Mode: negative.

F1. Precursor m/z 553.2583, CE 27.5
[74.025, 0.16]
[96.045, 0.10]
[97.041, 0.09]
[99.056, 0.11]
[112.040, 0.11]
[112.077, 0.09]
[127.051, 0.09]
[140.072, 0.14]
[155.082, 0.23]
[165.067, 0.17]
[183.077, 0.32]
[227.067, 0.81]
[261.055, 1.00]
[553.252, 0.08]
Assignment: Small ions: 140.072 C7H10NO2-, 127.051 C5H7N2O2-, 112.077 C6H10NO-, 112.040 C5H6NO2-, 99.056 C4H7N2O-, 97.041 C4H5N2O-, 96.045 C5H6NO-, 74.025 C2H4NO2-. Often a marker: 74.025 (glycinate); isomers are possible.

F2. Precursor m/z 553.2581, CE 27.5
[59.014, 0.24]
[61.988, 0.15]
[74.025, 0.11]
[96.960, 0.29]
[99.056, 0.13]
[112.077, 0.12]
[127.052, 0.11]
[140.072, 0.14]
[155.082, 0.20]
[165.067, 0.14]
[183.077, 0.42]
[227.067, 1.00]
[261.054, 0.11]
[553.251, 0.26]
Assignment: Small ions: 140.072 C7H10NO2-, 127.052 C5H7N2O2-, 112.077 C6H10NO-, 99.056 C4H7N2O-, 74.025 C2H4NO2-, 59.014 C2H3O2-.

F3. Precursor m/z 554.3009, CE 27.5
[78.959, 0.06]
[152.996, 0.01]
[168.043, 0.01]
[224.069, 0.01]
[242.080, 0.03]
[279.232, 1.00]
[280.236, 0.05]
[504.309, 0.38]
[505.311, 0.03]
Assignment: Best ion formula, uncertain: C26H50ClNO7P-.

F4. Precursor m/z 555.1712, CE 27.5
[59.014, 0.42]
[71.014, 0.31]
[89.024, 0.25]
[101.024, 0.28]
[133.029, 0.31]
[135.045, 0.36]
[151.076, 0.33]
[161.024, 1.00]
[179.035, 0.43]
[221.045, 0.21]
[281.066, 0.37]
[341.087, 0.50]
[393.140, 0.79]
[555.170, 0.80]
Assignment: Ion C25H31O14-, likely [M-H]- of C25H32O14; structure open. Confidence 0.71.
Assigned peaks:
59.014 C2H3O2-
71.014 C3H3O2-
89.024 C3H5O3-
101.024 C4H5O3-
133.029 C8H5O2-
135.045 C8H7O2-
151.076 C9H11O2-
161.024 C9H5O3-
179.035 C9H7O4-
221.045 C11H9O5-
555.170 C25H31O14- (precursor)

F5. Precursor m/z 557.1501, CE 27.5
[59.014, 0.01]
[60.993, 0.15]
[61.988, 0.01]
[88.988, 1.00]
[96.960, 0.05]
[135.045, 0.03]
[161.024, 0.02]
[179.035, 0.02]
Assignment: Tentative formulas, best first: C29H25N4O6S- 0.20.

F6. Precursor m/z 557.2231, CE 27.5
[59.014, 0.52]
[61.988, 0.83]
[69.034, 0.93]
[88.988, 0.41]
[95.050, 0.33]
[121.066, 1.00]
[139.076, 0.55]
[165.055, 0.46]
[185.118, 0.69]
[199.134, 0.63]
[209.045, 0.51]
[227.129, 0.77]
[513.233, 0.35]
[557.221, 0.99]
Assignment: Tentative formulas, best first: C31H33N4O4S- 0.10. Losses from the precursor: CO2 to 513.233. Small ions: 121.066 C8H9O-, 95.050 C6H7O-, 69.034 C4H5O-, 59.014 C2H3O2-.

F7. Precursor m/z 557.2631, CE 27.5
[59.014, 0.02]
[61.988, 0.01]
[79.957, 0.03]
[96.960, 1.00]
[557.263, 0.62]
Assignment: Ion C24H45O12S-, likely [M-H]- of C24H46O12S; structure open. Likely class: Glycerolipids. Confidence 0.82.
Assigned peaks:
96.960 HO4S-
557.263 C24H45O12S- (precursor)
Ranked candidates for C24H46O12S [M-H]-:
CCCCCCCCCCCCCCC(=O)OCC(O)COC1OC(CO)C(O)C(OS(=O)(=O)O)C1O (in silico) (0.11)
CCCCCCCCCCCCCOCC(COC1OC(CO)C(O)C(OS(=O)(=O)O)C1O)OC(C)=O (0.08)
CCCCCCCCCCCCOCC(COC1OC(CO)C(O)C(OS(=O)(=O)O)C1O)OC(=O)CC (0.05)
CCCCCCCCOCC(COC1OC(CO)C(O)C(OS(=O)(=O)O)C1O)OC(=O)CCCCCC (0.05)
CCCCCCCCCCCOCC(COC1OC(CO)C(O)C(OS(=O)(=O)O)C1O)OC(=O)CCC (0.04)
none of these (0.67)

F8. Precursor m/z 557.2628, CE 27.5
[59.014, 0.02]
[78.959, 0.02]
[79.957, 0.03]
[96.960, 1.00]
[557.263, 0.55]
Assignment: Ion C24H45O12S-, likely [M-H]- of C24H46O12S; structure open. Likely class: Glycerolipids. Confidence 0.82.
Assigned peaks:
96.960 HO4S-
557.263 C24H45O12S- (precursor)
Ranked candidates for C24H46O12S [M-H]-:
CCCCCCCCCCCCCCC(=O)OCC(O)COC1OC(CO)C(O)C(OS(=O)(=O)O)C1O (in silico) (0.11)
CCCCCCCCCCCCCOCC(COC1OC(CO)C(O)C(OS(=O)(=O)O)C1O)OC(C)=O (0.08)
CCCCCCCCCCCCOCC(COC1OC(CO)C(O)C(OS(=O)(=O)O)C1O)OC(=O)CC (0.05)
CCCCCCCCOCC(COC1OC(CO)C(O)C(OS(=O)(=O)O)C1O)OC(=O)CCCCCC (0.05)
CCCCCCCCCCCOCC(COC1OC(CO)C(O)C(OS(=O)(=O)O)C1O)OC(=O)CCC (0.04)
none of these (0.67)

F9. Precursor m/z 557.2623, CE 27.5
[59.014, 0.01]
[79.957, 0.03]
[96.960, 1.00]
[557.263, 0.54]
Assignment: Ion C24H45O12S-, likely [M-H]- of C24H46O12S; structure open. Likely class: Glycerolipids. Confidence 0.82.
Assigned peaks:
96.960 HO4S-
557.263 C24H45O12S- (precursor)
Ranked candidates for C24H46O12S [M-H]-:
CCCCCCCCCCCCCCC(=O)OCC(O)COC1OC(CO)C(O)C(OS(=O)(=O)O)C1O (in silico) (0.11)
CCCCCCCCCCCCCOCC(COC1OC(CO)C(O)C(OS(=O)(=O)O)C1O)OC(C)=O (0.08)
CCCCCCCCCCCCOCC(COC1OC(CO)C(O)C(OS(=O)(=O)O)C1O)OC(=O)CC (0.05)
CCCCCCCCOCC(COC1OC(CO)C(O)C(OS(=O)(=O)O)C1O)OC(=O)CCCCCC (0.05)
CCCCCCCCCCCOCC(COC1OC(CO)C(O)C(OS(=O)(=O)O)C1O)OC(=O)CCC (0.04)
none of these (0.67)

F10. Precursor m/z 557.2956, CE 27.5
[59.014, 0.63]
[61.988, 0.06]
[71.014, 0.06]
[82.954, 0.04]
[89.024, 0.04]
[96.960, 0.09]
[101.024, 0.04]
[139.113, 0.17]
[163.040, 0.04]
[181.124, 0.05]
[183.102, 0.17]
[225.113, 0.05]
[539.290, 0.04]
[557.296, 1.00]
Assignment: Best ion formula, uncertain: C28H45O11-. Confidence 0.66.
Assigned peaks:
59.014 C2H3O2-
71.014 C3H3O2-
89.024 C3H5O3-
101.024 C4H5O3-
139.113 C9H15O-
163.040 C9H7O3-
181.124 C11H17O2-
183.102 C10H15O3-
225.113 C12H17O4-
557.296 C28H45O11- (precursor)

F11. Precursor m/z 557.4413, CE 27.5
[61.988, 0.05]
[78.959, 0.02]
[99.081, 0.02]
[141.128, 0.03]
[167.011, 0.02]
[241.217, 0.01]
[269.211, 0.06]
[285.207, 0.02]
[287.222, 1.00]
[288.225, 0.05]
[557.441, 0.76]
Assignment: Ion C32H61O7-, likely [M-H]- of C32H62O7; structure open.

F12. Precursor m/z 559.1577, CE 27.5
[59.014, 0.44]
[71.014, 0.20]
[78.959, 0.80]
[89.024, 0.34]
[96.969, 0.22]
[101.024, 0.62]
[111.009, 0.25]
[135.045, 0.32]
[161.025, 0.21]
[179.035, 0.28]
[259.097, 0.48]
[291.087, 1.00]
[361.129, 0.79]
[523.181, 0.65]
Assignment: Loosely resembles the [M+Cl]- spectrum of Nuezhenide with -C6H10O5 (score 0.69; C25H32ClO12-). Tentative formulas, best first: C18H33N4O12P2- 0.59. If right, neutral C18H34N4O12P2, [M-H]-. Under C18H33N4O12P2-: fragment formulas: 291.087 C9H16N4O5P-, 259.097 C9H16N4O3P-, 111.009 C5H3O3-, 101.024 C4H5O3-, 96.969 H2O4P-, 89.024 C3H5O3-, 78.959 O3P-, 71.014 C3H3O2-, 59.014 C2H3O2-.

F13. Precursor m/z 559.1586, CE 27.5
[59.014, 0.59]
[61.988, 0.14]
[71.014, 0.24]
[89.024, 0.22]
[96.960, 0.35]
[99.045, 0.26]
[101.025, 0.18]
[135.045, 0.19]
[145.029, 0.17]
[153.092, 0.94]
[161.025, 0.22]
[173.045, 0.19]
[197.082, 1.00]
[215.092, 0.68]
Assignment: Best ion formula, uncertain: C25H32ClO12-. Confidence 0.82.
Assigned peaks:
59.014 C2H3O2-
71.014 C3H3O2-
89.024 C3H5O3-
99.045 C5H7O2-
101.025 C4H5O3-
135.045 C8H7O2-
145.029 C9H5O2-
153.092 C9H13O2-
161.025 C9H5O3-
173.045 C7H9O5-
197.082 C10H13O4-
215.092 C10H15O5-

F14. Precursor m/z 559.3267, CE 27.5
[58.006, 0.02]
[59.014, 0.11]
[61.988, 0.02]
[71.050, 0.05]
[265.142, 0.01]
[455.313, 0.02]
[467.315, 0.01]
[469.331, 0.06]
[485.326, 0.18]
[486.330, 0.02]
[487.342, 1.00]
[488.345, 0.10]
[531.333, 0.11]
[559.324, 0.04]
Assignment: Ion C32H47O8-, likely [M-H]- of C32H48O8; structure open.

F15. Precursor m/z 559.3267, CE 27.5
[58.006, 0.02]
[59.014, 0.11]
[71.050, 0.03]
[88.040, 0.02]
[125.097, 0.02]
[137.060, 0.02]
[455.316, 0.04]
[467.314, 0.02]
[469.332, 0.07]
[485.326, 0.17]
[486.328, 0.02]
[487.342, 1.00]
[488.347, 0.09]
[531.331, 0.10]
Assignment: Ion C32H47O8-, likely [M-H]- of C32H48O8; structure open.

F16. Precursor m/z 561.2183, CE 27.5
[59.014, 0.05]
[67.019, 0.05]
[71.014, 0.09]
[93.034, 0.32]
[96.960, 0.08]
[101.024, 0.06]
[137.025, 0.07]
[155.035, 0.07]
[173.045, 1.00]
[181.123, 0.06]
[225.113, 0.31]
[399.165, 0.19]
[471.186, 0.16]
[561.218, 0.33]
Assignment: Tentative formulas, best first: C30H33N4O5S- 0.16. Losses from the precursor: C6H10O5 to 399.165. Small ions: 101.024 C4H5O3-, 93.034 C6H5O-, 71.014 C3H3O2-, 67.019 C4H3O-, 59.014 C2H3O2-. Often a marker: 93.034 (phenolate); isomers are possible.

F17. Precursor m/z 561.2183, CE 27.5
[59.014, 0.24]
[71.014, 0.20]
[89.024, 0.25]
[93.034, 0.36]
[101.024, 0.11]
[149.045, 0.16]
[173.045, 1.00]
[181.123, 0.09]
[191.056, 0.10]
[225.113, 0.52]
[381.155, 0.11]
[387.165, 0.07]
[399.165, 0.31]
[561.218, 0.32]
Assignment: Losses from the precursor: C6H10O5 to 399.165, C6H12O6 to 381.155. Small ions: 101.024 C4H5O3-, 93.034 C6H5O-, 89.024 C3H5O3-, 71.014 C3H3O2-, 59.014 C2H3O2-. Often a marker: 93.034 (phenolate), 89.024 (lactate); isomers are possible.

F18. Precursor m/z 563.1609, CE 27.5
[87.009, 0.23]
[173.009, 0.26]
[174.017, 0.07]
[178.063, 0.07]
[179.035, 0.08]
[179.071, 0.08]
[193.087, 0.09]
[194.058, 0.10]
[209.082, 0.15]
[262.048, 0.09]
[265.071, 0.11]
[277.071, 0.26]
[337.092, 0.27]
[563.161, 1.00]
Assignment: Best ion formula, uncertain: C23H31O16-. Confidence 0.83.
Assigned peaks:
87.009 C3H3O3-
173.009 C6H5O6-
174.017 C6H6O6-•
178.063 C10H10O3-•
179.035 C9H7O4-
193.087 C11H13O3-
194.058 C10H10O4-•
209.082 C11H13O4-
262.048 C13H10O6-•
563.161 C23H31O16- (precursor)

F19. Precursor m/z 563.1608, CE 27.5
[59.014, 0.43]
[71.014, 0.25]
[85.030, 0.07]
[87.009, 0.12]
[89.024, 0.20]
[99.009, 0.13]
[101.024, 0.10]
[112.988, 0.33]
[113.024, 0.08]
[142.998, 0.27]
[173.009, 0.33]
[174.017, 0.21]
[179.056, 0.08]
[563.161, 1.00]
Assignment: Best ion formula, uncertain: C23H31O16-. Confidence 0.57.
Assigned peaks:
59.014 C2H3O2-
71.014 C3H3O2-
85.030 C4H5O2-
87.009 C3H3O3-
89.024 C3H5O3-
99.009 C4H3O3-
101.024 C4H5O3-
112.988 C4HO4-
113.024 C5H5O3-
142.998 C5H3O5-
173.009 C6H5O6-
174.017 C6H6O6-•
179.056 C6H11O6-
563.161 C23H31O16- (precursor)

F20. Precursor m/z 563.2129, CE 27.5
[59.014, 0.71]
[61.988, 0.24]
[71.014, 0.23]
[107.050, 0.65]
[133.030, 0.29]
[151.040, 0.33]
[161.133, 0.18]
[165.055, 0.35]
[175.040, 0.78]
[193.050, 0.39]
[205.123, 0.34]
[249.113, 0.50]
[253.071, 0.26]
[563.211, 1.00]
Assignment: Small ions: 107.050 C7H7O-, 71.014 C3H3O2-, 59.014 C2H3O2-.

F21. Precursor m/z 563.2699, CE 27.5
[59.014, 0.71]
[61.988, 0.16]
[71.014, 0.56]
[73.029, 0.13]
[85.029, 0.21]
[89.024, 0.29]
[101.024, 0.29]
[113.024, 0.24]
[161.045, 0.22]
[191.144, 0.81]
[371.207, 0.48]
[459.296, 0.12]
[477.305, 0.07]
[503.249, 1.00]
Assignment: Ion formula C26H43O13-; adduct and structure open. Confidence 0.96.
Assigned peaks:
59.014 C2H3O2-
71.014 C3H3O2-
73.029 C3H5O2-
85.029 C4H5O2-
89.024 C3H5O3-
101.024 C4H5O3-
113.024 C5H5O3-
161.045 C6H9O5-
191.144 C13H19O-

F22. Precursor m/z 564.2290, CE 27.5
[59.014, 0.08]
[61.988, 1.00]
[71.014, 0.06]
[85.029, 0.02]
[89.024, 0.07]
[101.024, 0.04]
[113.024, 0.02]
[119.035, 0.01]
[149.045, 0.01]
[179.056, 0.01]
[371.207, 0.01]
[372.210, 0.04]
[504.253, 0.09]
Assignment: Small ions: 89.024 C3H5O3-, 71.014 C3H3O2-, 59.014 C2H3O2-.

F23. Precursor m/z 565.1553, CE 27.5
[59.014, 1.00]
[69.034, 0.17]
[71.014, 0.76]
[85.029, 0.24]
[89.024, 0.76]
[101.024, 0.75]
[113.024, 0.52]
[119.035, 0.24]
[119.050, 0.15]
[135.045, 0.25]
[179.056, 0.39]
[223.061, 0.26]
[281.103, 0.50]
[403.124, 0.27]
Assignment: Small ions: 119.035 C4H7O4-, 113.024 C5H5O3-, 101.024 C4H5O3-, 89.024 C3H5O3-, 85.029 C4H5O2-, 71.014 C3H3O2-, 69.034 C4H5O-, 59.014 C2H3O2-. Often a marker: 113.024 (hexuronic acid or hexose fragment), 89.024 (lactate); isomers are possible.

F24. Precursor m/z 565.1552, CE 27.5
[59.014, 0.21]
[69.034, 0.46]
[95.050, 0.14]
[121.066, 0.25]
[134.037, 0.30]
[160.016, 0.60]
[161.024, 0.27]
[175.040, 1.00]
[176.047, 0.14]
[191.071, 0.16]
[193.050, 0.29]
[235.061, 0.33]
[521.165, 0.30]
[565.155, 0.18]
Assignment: Losses from the precursor: CO2 to 521.165. Small ions: 121.066 C8H9O-, 95.050 C6H7O-, 69.034 C4H5O-, 59.014 C2H3O2-.

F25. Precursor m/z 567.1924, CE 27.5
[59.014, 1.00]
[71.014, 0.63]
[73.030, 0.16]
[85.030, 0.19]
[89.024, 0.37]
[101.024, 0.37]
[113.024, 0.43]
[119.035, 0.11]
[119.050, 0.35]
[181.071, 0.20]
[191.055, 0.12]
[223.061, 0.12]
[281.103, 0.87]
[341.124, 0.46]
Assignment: Best ion formula, uncertain: C23H35O16-. Confidence 0.69.
Assigned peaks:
59.014 C2H3O2-
71.014 C3H3O2-
73.030 C3H5O2-
85.030 C4H5O2-
89.024 C3H5O3-
101.024 C4H5O3-
113.024 C5H5O3-
119.035 C4H7O4-
119.050 C8H7O-

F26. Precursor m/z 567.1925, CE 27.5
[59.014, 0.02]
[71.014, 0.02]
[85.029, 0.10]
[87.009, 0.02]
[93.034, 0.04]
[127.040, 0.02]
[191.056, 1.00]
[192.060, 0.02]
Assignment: Tentative formulas, best first: C23H35O16- 0.79. Under C23H35O16-: assigned ions: 191.056 C7H11O6-, 85.029 C4H5O2-.

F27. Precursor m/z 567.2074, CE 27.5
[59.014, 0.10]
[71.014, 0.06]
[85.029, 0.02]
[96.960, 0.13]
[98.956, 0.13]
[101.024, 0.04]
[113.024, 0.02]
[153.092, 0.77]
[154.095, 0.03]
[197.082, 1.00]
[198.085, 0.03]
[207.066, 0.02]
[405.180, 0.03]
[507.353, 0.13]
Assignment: Small ions: 71.014 C3H3O2-, 59.014 C2H3O2-.

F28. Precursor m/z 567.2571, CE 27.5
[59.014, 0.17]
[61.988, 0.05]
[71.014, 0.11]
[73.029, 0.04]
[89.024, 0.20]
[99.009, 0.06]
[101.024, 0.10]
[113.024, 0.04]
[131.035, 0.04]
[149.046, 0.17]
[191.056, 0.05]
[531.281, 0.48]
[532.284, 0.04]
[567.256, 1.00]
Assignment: Best ion formula, uncertain: C26H44ClO11-. Confidence 0.86.
Assigned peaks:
59.014 C2H3O2-
71.014 C3H3O2-
73.029 C3H5O2-
89.024 C3H5O3-
99.009 C4H3O3-
101.024 C4H5O3-
113.024 C5H5O3-
131.035 C5H7O4-
149.046 C5H9O5-
191.056 C7H11O6-
531.281 C26H43O11- (HCl lost)
567.256 C26H44ClO11- (precursor)

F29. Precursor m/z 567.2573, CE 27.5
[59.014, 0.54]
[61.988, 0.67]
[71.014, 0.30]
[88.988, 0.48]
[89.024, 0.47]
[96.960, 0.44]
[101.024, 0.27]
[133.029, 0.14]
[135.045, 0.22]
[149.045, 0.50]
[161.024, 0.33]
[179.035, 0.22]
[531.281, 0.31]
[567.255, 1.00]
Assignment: Losses from the precursor: HCl to 531.281. Small ions: 101.024 C4H5O3-, 89.024 C3H5O3-, 71.014 C3H3O2-, 59.014 C2H3O2-. Often a marker: 89.024 (lactate); isomers are possible.

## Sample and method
Source given for the study: Osmanthus fragrans
Acquired on: Q Exactive
Study: Reference metabolome of Osmanthus fragrans, several tissues, redundant spectra removed
